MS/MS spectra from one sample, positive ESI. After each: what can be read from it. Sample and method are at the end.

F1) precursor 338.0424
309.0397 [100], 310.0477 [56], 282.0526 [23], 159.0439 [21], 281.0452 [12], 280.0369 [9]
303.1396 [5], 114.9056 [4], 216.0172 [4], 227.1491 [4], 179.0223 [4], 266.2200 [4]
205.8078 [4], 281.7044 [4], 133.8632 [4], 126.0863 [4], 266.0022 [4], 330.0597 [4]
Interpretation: Ranked ion formulas (unconfirmed): C13H12N3O6S+, score 0.36. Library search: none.

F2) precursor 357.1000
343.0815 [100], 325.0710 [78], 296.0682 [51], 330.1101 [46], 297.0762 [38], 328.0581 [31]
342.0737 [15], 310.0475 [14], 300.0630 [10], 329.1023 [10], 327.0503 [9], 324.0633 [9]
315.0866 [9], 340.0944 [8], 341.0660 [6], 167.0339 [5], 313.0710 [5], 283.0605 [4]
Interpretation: Ranked ion formulas (unconfirmed): C16H21O7S+, score 0.25. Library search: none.

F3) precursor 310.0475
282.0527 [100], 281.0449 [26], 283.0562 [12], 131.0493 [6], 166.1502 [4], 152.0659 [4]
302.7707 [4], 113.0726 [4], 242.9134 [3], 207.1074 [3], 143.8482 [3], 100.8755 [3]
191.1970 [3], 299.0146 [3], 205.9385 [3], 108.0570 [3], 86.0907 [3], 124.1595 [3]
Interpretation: Ranked ion formulas (unconfirmed): C12H12N3O5S+, score 0.36. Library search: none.

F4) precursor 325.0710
297.0763 [100] C17H13O5+ loss of CO, 296.0684 [60], 310.0478 [33], 269.0814 [20] C16H13O4+ loss of C2O2, 298.0790 [14], 295.0613 [12] C17H11O5+ loss of CH2O
193.0126 [7] C9H5O5+ loss of C9H8O, 241.0869 [6] C15H13O3+ loss of C3O3, 267.0654 [4] C16H11O4+ loss of C2H2O2, 165.0181 [4], 281.0450 [3], 245.8125 [3]
251.0689 [3], 311.0547 [3], 176.0635 [3], 171.9178 [3], 270.0852 [3], 145.9974 [2]
Interpretation: Best ion formula, uncertain: C18H13O6+.

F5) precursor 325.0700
297.0761 [100] C17H13O5+ loss of CO, 296.0683 [55], 310.0476 [32], 269.0810 [19] C16H13O4+ loss of C2O2, 295.0605 [9] C17H11O5+ loss of CH2O, 193.0132 [5] C9H5O5+ loss of C9H8O
267.0653 [4] C16H11O4+ loss of C2H2O2, 241.0856 [4], 165.0184 [4], 281.0461 [3], 325.0699 [3] precursor, 237.8344 [2]
213.8085 [2], 264.0042 [2], 124.0126 [2], 91.0029 [2], 104.8539 [2], 131.0001 [2]
Interpretation: Best ion formula, uncertain: C18H13O6+.

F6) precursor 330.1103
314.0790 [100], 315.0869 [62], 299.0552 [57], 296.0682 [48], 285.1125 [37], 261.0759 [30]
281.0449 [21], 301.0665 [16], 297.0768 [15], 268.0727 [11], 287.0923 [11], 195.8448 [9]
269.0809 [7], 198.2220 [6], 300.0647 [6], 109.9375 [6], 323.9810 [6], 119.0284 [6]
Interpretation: Likely metal adduct ion.

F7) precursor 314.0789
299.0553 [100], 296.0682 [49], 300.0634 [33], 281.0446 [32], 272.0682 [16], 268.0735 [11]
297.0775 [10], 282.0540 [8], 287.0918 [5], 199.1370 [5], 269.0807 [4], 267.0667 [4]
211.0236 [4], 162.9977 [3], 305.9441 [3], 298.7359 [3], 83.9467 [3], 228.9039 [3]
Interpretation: Precursor loses H2O to 296.0682, C2H2O to 272.0682, CH2O2 to 268.0735. Ranked ion formulas (unconfirmed): C12H16N3O5S+, score 0.41; C20H12NO3+, score 0.39; C15H12N3O5+, score 0.09. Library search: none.

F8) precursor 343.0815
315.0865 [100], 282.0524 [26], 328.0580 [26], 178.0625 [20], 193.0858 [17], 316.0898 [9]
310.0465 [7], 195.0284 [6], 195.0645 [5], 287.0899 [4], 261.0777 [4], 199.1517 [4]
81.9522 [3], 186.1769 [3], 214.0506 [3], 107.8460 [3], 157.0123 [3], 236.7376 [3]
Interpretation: Precursor loses CO to 315.0865. Ranked ion formulas (unconfirmed): C18H15O7+, score 0.54. If right, neutral C18H14O7, [M+H]+. Under C18H15O7+: peaks explained: 315.0865 C17H15O6+, 287.0899 C16H15O5+, 261.0777 C14H13O5+, 195.0645 C10H11O4+, 195.0284 C9H7O5+. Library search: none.

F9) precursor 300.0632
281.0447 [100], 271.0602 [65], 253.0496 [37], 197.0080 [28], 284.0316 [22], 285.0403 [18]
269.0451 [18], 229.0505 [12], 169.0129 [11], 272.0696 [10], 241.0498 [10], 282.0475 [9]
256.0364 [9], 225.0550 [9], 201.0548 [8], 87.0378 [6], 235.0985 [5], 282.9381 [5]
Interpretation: Ranked ion formulas (unconfirmed): C11H14N3O5S+, score 0.47. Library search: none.

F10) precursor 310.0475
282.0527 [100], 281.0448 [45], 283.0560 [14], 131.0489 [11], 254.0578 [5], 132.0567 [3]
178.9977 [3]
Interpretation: Ranked ion formulas (unconfirmed): C12H12N3O5S+, score 0.53. If right, neutral C12H11N3O5S, [M+H]+. Under C12H12N3O5S+: peaks explained: 254.0578 C10H12N3O3S+, 131.0489 C9H7O+. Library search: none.

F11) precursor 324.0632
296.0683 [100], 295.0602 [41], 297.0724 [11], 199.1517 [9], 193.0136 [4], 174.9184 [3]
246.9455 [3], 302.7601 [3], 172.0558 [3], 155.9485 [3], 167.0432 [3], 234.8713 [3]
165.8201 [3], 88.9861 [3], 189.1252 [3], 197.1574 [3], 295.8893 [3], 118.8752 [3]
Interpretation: Precursor loses CO to 296.0683. Ranked ion formulas (unconfirmed): C13H14N3O5S+, score 0.18. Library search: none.

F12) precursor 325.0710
310.0475 [100], 297.0761 [70] C17H13O5+ loss of CO, 296.0682 [32], 193.0132 [21] C9H5O5+ loss of C9H8O, 269.0811 [12] C16H13O4+ loss of C2O2, 311.0505 [12]
298.0789 [9], 165.0181 [9] C8H5O4+ loss of C10H8O2, 295.0608 [7] C17H11O5+ loss of CH2O, 241.0862 [4] C15H13O3+ loss of C3O3, 195.0291 [4], 135.0444 [4]
267.0655 [4], 307.0610 [3], 283.0598 [3], 199.1391 [3]
Interpretation: Best ion formula, uncertain: C18H13O6+.

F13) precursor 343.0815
328.0582 [100], 300.0631 [67], 325.0710 [52] C18H13O6+ loss of H2O, 310.0474 [36], 315.0869 [12] C17H15O6+ loss of CO, 329.0619 [11]
297.0765 [10] C17H13O5+ loss of CH2O2, 313.0713 [8] C17H13O6+ loss of CH2O, 301.0662 [8], 167.0338 [7] C8H7O4+ loss of C10H8O3, 324.0625 [6], 283.0607 [5] C16H11O5+ loss of C2H4O2
255.0652 [4], 199.1481 [3], 326.0742 [3], 296.0681 [3], 339.0892 [3], 343.0799 [3] precursor
Interpretation: Likely formula C18H14O7 ([M+H]+, ion C18H15O7+).

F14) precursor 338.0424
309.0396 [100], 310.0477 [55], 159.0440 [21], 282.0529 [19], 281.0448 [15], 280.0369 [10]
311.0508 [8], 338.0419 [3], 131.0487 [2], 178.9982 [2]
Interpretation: Ranked ion formulas (unconfirmed): C13H12N3O6S+, score 0.55. If right, neutral C13H11N3O6S, [M+H]+. Under C13H12N3O6S+: fragments: 280.0369 C11H10N3O4S+, 159.0440 C10H7O2+. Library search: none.

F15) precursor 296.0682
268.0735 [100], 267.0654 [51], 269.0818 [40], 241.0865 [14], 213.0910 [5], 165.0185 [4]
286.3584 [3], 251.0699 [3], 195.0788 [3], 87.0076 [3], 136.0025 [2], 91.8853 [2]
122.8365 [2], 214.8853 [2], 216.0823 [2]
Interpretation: Likely metal adduct ion.

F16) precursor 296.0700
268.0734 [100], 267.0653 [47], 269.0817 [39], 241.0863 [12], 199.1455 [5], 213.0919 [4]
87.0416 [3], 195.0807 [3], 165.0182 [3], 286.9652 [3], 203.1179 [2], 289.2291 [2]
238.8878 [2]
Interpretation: Likely metal adduct ion.

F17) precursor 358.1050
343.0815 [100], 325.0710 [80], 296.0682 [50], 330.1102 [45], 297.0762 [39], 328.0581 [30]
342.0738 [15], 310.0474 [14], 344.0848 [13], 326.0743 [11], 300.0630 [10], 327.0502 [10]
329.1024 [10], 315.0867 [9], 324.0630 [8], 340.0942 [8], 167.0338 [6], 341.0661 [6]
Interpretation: Precursor loses CO to 330.1102. Ranked ion formulas (unconfirmed): C22H16NO4+, score 0.81; C17H16N3O6+, score 0.19. Under C22H16NO4+: fragment formulas: 342.0738 C21H12NO4+, 340.0942 C22H14NO3+, 330.1102 C21H16NO3+, 167.0338 C8H7O4+. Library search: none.

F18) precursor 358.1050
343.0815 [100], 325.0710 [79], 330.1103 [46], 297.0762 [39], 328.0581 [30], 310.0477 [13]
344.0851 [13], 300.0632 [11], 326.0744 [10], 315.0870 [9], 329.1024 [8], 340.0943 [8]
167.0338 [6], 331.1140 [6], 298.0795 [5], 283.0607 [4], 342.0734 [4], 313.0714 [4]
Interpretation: Precursor loses CO to 330.1103. Ranked ion formulas (unconfirmed): C15H18F2N3O3S+, score 0.54; C17H16N3O6+, score 0.18. If right, neutral C15H17F2N3O3S, [M+H]+. Under C15H18F2N3O3S+: fragment formulas: 342.0734 C14H14F2N3O3S+, 340.0943 C15H16F2N3O2S+, 330.1103 C14H18F2N3O2S+, 283.0607 C14H13F2O2S+. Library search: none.

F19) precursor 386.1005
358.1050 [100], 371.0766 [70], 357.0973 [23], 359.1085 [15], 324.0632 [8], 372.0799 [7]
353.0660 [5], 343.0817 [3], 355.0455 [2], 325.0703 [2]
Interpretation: Precursor loses CO to 358.1050. Ranked ion formulas (unconfirmed): C23H16NO5+, score 0.53. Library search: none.

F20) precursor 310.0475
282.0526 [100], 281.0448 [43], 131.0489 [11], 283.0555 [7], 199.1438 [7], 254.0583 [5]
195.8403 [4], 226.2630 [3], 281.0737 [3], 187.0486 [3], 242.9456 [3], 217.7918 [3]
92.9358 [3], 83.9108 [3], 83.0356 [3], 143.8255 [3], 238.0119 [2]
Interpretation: Ranked ion formulas (unconfirmed): C12H12N3O5S+, score 0.44. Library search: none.

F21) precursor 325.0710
297.0761 [100] C17H13O5+ loss of CO, 296.0684 [41], 310.0475 [34], 269.0811 [20] C16H13O4+ loss of C2O2, 298.0798 [14], 295.0606 [7] C17H11O5+ loss of CH2O
193.0135 [6] C9H5O5+ loss of C9H8O, 267.0661 [4] C16H11O4+ loss of C2H2O2, 241.0859 [4], 165.0181 [4], 311.0512 [3], 265.0492 [3]
227.0702 [2], 257.9765 [2], 191.1462 [2], 132.0588 [2]
Interpretation: Best ion formula, uncertain: C18H13O6+.

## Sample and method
Acquired on: LTQ Orbitrap
Material: polyphenol standard compound
Extract: 75% methanol with 0.1% formic acid
Run type: standard
Study: MSn study of polyphenol standards
Tags: Reference compounds, Standards, Polyphenols, Flavonoids, MSn fragmentation, Spectral trees
